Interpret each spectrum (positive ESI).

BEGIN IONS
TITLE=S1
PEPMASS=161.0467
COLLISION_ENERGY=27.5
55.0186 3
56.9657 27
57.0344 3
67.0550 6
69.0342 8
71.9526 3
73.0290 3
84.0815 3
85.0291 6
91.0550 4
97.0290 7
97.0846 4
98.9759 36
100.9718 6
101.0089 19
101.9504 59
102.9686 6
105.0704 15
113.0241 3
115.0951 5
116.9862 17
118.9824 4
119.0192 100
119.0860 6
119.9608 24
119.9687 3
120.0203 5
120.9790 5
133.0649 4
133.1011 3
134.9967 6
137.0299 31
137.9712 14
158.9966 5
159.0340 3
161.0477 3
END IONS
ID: Fragments with one fitting formula: 97.0290 C5H5O2+.

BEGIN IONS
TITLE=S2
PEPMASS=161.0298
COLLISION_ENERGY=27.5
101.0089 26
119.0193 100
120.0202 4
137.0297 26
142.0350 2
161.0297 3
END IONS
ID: Reads as magnesium adduct ion (MgC4H9O5+).

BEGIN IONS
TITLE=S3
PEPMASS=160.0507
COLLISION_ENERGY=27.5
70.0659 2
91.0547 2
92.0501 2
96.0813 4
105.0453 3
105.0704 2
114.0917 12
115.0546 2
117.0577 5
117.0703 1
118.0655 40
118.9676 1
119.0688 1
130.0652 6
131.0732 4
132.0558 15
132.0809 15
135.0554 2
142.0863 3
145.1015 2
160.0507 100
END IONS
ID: Tentative composition C8H6N3O+. The call may need more than this one scan.

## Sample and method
Organism listed for the study: Perilla frutescens
Acquired on: Q Exactive
Title: Reference metabolome of Perilla frutescens, several tissues, redundant spectra removed
